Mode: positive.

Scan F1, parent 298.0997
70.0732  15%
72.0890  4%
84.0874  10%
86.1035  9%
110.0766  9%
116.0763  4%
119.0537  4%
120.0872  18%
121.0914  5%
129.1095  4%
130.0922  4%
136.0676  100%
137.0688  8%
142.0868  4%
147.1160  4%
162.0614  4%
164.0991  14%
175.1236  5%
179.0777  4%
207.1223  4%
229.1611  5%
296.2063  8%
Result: [M+H]+ of C11H15N5O3S; best candidate, uncertain: 5'-methylthioadenosine, CSCC1OC(n2cnc3c(N)ncnc32)C(O)C1O. This scan alone may not settle the call. Estimated probability 0.64. Retention time: 2.6 min.
Chance of each structure for C11H15N5O3S [M+H]+: 5'-methylthioadenosine, CSCC1OC(n2cnc3c(N)ncnc32)C(O)C1O 0.64; none of these 0.36

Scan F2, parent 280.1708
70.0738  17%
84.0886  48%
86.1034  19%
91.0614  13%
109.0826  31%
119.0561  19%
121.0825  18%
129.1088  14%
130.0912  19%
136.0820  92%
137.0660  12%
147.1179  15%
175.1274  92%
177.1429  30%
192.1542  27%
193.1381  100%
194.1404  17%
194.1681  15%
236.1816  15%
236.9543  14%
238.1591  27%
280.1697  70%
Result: Mass differences fit C2H2O to 238.1591, CO2 to 236.1816. Low-mass fragments fit 147.1179 C11H15+. Retention time: 2.6 min.

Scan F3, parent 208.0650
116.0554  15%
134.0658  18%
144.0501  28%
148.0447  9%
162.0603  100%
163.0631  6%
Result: C7H14NO4S+; most likely C7H13NO4S as [M+H]+. No structure assigned. Likely class: Carboxylic acids and derivatives. Estimated probability 0.83. Retention time: 2.6 min.
Peaks: 162.0603 C6H12NO2S+; 148.0447 C5H10NO2S+; 144.0501 C6H10NOS+

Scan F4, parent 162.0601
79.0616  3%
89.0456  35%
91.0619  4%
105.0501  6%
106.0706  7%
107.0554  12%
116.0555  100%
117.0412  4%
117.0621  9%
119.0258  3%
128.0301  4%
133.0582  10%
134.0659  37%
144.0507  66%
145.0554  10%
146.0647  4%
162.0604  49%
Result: Ion formula probably C6H12NO2S+. This scan alone may not settle the call. Retention time: 2.6 min.

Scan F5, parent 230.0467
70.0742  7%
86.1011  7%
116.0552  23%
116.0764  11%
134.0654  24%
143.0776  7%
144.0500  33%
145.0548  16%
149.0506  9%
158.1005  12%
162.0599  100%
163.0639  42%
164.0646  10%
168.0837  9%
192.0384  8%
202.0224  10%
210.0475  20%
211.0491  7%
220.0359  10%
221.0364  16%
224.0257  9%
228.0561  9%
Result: Ion formula probably C7H13NNaO4S+. This ion alone may not settle the call. Retention time: 2.7 min.

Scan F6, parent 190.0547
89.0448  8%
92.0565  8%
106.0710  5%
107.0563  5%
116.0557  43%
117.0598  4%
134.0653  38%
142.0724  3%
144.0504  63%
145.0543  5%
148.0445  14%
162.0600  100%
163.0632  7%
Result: C7H12NO3S+; most likely C7H11NO3S as [M+H]+. No structure assigned. This scan alone may not settle the call. Estimated probability 0.88. Retention time: 2.7 min.
Peaks: 162.0600 C6H12NO2S+; 148.0445 C5H10NO2S+; 134.0653 C5H12NOS+
Chance of each structure for C7H11NO3S [M+H]+: CC(NC1CCSC1=O)C(=O)O 0.10; CC1(C)SCC(C(=O)O)N1C=O 0.09; 3-[formyl(methyl)amino]thiolane-3-carboxylic acid, CN(C=O)C1(C(=O)O)CCSC1 0.04; 3-formyl-5,5-dimethyl-1,3-thiazolidine-4-carboxylic acid, CC1(C)SCN(C=O)C1C(=O)O 0.03; 6,6-dimethyl-5-oxothiomorpholine-3-carboxylic acid, CC1(C)SCC(C(=O)O)NC1=O 0.03; none of these 0.71

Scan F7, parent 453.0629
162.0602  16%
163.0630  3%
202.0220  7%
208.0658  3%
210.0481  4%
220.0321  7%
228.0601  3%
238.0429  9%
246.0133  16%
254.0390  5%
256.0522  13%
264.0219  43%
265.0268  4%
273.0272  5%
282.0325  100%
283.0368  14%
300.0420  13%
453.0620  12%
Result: Formula candidates: C18H17N2O10S+ 0.22. Retention time: 2.7 min.

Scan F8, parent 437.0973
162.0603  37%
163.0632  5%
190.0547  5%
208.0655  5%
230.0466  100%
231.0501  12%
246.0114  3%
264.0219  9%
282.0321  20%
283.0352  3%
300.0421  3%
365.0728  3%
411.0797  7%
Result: Ion formula probably C20H18N2NaO8+. Estimated probability 0.87. Retention time: 2.7 min.
Peaks: 411.0797 C18H16N2NaO8+; 230.0466 C12H8NO4+

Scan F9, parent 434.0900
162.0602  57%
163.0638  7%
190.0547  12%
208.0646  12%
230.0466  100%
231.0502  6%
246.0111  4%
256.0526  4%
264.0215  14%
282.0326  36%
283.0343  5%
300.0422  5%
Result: Formula candidates: C15H20N3O10S+ 0.09. Retention time: 2.7 min.

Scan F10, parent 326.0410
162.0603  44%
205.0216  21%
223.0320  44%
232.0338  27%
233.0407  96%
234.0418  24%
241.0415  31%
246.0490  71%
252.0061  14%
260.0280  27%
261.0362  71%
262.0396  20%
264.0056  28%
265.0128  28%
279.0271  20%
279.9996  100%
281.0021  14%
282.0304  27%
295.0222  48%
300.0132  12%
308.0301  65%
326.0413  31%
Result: Ion formula C11H12N5O3S2+; adduct and structure open. Retention time: 2.8 min.

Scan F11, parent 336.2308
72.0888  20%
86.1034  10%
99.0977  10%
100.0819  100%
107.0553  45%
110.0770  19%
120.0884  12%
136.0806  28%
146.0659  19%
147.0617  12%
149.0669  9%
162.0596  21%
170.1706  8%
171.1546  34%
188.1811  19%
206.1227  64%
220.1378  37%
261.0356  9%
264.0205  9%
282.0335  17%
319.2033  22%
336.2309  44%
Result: Ion formula C18H30N3O3+; adduct and structure open. This scan alone may not settle the call. Some main peaks are unassigned, so the spectrum may be mixed. Retention time: 2.8 min.

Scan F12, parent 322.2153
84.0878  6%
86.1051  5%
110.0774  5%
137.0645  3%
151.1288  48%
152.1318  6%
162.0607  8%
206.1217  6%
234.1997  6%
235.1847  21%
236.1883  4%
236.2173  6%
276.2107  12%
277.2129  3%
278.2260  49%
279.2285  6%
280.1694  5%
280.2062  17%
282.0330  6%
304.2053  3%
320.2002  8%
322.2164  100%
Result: Mass differences fit C2H2O to 280.2062, C3H6 to 280.1694, CO2 to 278.2260, CH2O2 to 276.2107. Retention time: 2.8 min.

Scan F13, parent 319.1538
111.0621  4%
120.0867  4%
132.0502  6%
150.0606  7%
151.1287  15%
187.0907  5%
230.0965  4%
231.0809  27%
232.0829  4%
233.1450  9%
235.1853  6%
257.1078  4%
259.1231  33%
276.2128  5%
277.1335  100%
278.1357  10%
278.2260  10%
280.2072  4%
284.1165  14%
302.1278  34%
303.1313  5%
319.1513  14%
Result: Ion formula probably C14H19N6O3+. This scan alone may not settle the call. Estimated probability 0.74. Retention time: 2.9 min.
Peaks: 319.1513 C14H19N6O3+ (precursor); 302.1278 C14H16N5O3+; 284.1165 C14H14N5O2+; 277.1335 C13H17N4O3+

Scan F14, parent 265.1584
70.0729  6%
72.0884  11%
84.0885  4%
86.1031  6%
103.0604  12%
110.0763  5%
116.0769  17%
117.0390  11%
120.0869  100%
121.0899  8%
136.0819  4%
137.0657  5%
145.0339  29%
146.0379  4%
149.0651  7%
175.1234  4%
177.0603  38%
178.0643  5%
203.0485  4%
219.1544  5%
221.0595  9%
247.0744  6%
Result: C14H21N2O3+; most likely C14H20N2O3 as [M+H]+. No structure assigned. Some main peaks are unassigned, so the spectrum may be mixed. Retention time: 2.9 min.

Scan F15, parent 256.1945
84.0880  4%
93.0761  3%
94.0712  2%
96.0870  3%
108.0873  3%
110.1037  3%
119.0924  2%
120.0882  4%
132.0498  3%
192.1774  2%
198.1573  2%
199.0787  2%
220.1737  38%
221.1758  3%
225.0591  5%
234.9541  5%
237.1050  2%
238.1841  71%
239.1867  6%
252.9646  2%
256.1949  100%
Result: Ion formula probably C14H26NO3+. This scan alone may not settle the call. Retention time: 2.9 min.

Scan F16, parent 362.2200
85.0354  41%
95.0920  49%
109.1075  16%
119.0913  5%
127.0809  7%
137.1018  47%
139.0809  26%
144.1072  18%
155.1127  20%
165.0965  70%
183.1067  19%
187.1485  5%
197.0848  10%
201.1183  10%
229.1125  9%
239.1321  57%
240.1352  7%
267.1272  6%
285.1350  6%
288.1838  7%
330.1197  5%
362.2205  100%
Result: Ion formula probably C17H32NO7+. Some main peaks are unassigned, so the spectrum may be mixed. Retention time: 3.0 min.

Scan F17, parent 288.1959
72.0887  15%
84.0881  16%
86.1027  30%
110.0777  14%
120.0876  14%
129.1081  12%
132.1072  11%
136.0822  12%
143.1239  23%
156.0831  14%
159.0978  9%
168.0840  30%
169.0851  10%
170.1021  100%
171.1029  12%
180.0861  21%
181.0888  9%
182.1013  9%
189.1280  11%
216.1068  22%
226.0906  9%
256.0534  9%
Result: Ion formula probably C13H26N3O4+. This scan alone may not settle the call. Some main peaks are unassigned, so the spectrum may be mixed. Retention time: 3.0 min.

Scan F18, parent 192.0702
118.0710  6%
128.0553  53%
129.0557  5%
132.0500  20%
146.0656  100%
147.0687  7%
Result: Mass differences fit CH2O2 to 146.0656, C2H4O2 to 132.0500, CH2O2 + H2O to 128.0553. Retention time: 3.1 min.

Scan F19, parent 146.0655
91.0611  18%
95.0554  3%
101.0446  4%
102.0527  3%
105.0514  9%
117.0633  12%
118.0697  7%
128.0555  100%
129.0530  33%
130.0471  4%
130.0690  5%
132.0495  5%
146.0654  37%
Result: Ion formula probably C6H12NOS+. This scan alone may not settle the call. Retention time: 3.1 min.

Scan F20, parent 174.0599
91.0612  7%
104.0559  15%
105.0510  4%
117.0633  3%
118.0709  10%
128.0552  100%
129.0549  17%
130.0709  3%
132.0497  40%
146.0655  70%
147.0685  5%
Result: Ion formula probably C7H12NO2S+. This ion alone may not settle the call. Estimated probability 0.84. Retention time: 3.1 min.
Peaks: 146.0655 C6H12NOS+; 132.0497 C5H10NOS+; 128.0552 C6H10NS+

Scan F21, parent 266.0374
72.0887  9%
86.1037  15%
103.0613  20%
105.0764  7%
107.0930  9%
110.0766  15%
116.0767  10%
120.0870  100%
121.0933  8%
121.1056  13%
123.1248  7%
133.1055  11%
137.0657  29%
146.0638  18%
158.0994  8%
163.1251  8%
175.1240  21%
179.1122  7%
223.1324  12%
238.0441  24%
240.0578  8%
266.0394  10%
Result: Mass differences fit CO to 238.0441. Retention time: 3.1 min.

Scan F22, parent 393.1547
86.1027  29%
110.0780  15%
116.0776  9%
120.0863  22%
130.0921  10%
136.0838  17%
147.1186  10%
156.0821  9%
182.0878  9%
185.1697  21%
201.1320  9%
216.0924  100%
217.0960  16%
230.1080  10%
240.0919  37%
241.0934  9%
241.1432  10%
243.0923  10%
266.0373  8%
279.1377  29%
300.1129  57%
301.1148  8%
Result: C16H21N6O6+; most likely C16H20N6O6 as [M+H]+. No structure assigned. This scan alone may not settle the call. Estimated probability 0.73. Retention time: 3.2 min.
Peaks: 300.1129 C14H14N5O3+; 156.0821 C11H10N+; 147.1186 C11H15+
Chance of each structure for C16H20N6O6 [M+H]+: COC(=O)NC(C(=O)OC)C(O)Cc1c(C)nc2n(C)c3nc[nH]c3c(=O)n12 0.39; none of these 0.61

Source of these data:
Source: Mus musculus
Acquired on: impact
Preparation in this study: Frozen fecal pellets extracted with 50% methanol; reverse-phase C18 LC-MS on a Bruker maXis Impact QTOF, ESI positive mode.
Method: LC-MS C18 positive ESI, maXis Impact
Extract: 50% methanol
Latitude and longitude as deposited: 32.84 N, 117.26 W
Treatment: Trypanosoma cruzi infection (CL+Luc)
Infection phase: post
Health: Chagas disease (infected)
Time: day 10 post-infection
Material: feces
